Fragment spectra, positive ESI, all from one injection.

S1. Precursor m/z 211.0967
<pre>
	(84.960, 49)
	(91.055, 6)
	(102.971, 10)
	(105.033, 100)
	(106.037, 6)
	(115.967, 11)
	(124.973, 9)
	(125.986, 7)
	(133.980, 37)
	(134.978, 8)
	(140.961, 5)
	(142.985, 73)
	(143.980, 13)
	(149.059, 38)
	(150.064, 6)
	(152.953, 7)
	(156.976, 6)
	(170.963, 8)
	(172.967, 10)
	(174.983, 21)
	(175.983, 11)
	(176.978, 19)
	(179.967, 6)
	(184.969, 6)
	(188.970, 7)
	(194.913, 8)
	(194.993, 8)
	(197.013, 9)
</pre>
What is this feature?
[M+H]+ of C11H14O4, probably 2-(2-Hydroxyethoxy)ethyl benzoate, O=C(OCCOCCO)c1ccccc1. Much of the strong signal is not assigned to this ion. Elutes at 62 s.

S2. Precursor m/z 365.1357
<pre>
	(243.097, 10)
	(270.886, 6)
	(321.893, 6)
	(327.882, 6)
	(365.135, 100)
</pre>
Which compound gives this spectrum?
Ion formula C20H22NaO5+; adduct and structure open. This ion alone may not settle the call. Elutes at 124 s.

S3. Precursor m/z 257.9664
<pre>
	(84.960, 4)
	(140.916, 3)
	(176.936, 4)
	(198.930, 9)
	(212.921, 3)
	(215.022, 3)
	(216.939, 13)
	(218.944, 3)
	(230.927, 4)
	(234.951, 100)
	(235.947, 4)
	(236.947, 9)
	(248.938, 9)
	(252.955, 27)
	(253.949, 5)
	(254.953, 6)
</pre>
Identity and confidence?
Reads as inorganic or metal-containing ion. Elutes at 226 s.

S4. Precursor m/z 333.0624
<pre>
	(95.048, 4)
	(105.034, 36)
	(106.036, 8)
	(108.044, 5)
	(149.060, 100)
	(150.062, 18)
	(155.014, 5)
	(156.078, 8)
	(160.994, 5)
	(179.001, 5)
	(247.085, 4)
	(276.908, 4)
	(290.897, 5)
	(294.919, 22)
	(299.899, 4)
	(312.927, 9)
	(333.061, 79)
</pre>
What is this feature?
Reads as inorganic or metal-containing ion. A better scan would help confirm this. Elutes at 231 s.

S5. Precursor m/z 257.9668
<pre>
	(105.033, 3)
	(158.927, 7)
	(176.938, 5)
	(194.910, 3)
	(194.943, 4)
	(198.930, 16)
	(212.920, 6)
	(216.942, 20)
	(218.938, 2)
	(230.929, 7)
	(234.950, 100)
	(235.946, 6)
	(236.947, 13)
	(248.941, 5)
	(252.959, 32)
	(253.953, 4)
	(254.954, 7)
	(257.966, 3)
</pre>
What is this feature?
Reads as inorganic or metal-containing ion. Elutes at 193 s.

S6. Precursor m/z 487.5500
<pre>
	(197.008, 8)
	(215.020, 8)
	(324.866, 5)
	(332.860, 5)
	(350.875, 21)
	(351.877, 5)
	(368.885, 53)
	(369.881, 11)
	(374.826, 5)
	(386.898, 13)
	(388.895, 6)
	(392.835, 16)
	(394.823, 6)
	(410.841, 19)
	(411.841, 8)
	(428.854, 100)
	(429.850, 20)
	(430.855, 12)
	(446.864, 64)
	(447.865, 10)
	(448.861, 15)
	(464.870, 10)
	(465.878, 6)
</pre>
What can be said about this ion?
Reads as inorganic or metal-containing ion. Elutes at 29 s.

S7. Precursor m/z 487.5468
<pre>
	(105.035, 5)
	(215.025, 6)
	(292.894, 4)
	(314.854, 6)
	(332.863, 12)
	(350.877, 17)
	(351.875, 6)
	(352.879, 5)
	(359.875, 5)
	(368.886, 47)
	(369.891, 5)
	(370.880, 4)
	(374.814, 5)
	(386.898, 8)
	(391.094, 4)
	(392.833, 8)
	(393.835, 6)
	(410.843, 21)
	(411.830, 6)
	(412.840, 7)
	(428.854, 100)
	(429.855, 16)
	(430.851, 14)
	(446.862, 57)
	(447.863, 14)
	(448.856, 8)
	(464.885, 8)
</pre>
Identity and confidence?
Reads as inorganic or metal-containing ion. Elutes at 165 s.

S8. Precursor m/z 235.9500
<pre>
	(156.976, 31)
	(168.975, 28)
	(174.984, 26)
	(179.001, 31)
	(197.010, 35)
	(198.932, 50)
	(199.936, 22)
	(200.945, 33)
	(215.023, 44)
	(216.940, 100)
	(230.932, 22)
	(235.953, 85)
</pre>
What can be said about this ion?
Reads as inorganic or metal-containing ion. Elutes at 206 s.

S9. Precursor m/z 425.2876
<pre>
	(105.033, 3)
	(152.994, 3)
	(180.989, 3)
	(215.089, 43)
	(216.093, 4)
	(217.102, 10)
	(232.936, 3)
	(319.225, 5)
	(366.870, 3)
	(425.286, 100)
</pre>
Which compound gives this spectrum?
Ion C22H42NaO6+, likely [M+Na]+ of C22H42O6; structure open. Elutes at 350 s.

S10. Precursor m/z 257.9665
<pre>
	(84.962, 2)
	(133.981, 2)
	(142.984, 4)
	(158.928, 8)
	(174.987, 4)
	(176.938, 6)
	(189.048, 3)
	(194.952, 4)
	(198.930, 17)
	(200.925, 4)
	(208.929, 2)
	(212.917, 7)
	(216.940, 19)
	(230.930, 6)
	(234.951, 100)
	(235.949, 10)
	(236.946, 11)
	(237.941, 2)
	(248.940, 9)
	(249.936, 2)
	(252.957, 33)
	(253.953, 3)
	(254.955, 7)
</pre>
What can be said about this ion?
Reads as inorganic or metal-containing ion. Elutes at 3 s.

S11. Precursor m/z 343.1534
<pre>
	(77.040, 5) [C6H5+]
	(105.034, 100) [C7H5O+]
	(106.038, 7)
	(163.074, 100) [C10H11O2+]
	(164.077, 13)
	(197.017, 5)
	(248.942, 6)
	(270.918, 8)
	(299.905, 7)
</pre>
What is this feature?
[M+H]+ of C20H22O5; probably Di(propylene glycol) dibenzoate, CC(COCC(C)OC(=O)c1ccccc1)OC(=O)c1ccccc1 or a near isomer. Class: Benzene and substituted derivatives. Elutes at 137 s.
Ranked candidates for C20H22O5 [M+H]+: 0.30 Di(propylene glycol) dibenzoate, CC(COCC(C)OC(=O)c1ccccc1)OC(=O)c1ccccc1; 0.11 2-(2-benzoyloxypropoxy)propyl benzoate, CC(COC(=O)c1ccccc1)OCC(C)OC(=O)c1ccccc1; 0.10 3-(3-benzoyloxypropoxy)propyl benzoate, O=C(OCCCOCCCOC(=O)c1ccccc1)c1ccccc1; 0.09 2-(1-benzoyloxypropan-2-yloxy)propyl benzoate, CC(COC(=O)c1ccccc1)OC(C)COC(=O)c1ccccc1; 0.40 none of these

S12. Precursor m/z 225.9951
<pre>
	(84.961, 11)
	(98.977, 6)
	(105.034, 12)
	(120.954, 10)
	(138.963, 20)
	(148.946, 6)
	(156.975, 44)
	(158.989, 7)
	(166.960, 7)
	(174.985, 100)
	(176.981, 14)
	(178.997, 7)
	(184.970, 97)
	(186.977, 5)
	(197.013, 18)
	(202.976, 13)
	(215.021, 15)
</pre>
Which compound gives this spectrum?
Reads as inorganic or metal-containing ion. Elutes at 227 s.

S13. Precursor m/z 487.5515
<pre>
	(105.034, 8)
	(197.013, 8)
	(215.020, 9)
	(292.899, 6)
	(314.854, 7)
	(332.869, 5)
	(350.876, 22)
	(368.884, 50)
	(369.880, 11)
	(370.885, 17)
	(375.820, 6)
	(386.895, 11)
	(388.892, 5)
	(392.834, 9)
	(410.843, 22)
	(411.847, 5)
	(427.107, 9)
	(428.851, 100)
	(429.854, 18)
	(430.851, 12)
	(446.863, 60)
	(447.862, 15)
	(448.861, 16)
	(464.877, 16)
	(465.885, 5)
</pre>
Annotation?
Reads as inorganic or metal-containing ion. Elutes at 121 s.

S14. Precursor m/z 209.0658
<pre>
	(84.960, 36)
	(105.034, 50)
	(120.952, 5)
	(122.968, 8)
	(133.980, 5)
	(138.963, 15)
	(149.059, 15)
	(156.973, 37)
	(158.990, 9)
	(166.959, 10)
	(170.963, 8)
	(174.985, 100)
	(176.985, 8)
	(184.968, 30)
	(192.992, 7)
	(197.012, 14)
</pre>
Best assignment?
Probably not a sample metabolite as such: calcium adduct ion, CaC10H17S+. Elutes at 262 s.

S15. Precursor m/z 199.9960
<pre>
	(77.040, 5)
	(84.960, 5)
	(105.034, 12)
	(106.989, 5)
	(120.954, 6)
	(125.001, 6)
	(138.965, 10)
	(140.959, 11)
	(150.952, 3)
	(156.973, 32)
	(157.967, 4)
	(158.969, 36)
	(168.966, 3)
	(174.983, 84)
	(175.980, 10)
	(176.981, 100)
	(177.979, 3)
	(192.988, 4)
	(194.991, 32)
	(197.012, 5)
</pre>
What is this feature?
Reads as inorganic or metal-containing ion. Elutes at 143 s.

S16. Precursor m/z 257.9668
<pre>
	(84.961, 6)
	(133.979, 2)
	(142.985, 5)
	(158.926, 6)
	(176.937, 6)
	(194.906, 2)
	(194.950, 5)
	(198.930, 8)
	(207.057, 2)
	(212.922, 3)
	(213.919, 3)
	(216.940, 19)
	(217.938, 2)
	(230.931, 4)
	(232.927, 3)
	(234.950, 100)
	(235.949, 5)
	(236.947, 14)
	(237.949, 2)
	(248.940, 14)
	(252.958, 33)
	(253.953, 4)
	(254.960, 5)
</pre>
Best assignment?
Reads as inorganic or metal-containing ion. Elutes at 100 s.

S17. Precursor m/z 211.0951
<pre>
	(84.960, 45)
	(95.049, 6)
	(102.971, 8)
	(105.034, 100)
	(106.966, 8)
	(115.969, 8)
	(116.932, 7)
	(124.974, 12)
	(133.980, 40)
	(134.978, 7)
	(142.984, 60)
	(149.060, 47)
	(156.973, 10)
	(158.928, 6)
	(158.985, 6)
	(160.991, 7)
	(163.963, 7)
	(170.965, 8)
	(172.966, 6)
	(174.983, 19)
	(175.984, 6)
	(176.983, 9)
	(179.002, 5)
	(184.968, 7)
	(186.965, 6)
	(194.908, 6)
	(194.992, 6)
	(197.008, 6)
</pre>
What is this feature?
[M+H]+ of C11H14O4, probably 2-(2-Hydroxyethoxy)ethyl benzoate, O=C(OCCOCCO)c1ccccc1. Much of the strong signal is not assigned to this ion. Elutes at 97 s.

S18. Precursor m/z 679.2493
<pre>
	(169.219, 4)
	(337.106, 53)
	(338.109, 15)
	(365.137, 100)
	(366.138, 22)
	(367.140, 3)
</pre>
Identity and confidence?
Tentative formulas, best first: C29H43O18+ (94% of fragment height). Elutes at 225 s.

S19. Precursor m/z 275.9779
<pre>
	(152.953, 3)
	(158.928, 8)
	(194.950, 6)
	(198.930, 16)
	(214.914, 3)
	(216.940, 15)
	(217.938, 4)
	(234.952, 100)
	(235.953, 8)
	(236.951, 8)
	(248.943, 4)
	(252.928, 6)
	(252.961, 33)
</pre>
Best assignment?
Reads as inorganic or metal-containing ion. Elutes at 298 s.

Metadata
Mass spectrometer: impact
Study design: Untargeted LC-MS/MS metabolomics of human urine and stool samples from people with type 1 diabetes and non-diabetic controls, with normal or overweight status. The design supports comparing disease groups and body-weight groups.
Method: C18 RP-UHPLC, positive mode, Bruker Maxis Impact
Run type: blank
Title: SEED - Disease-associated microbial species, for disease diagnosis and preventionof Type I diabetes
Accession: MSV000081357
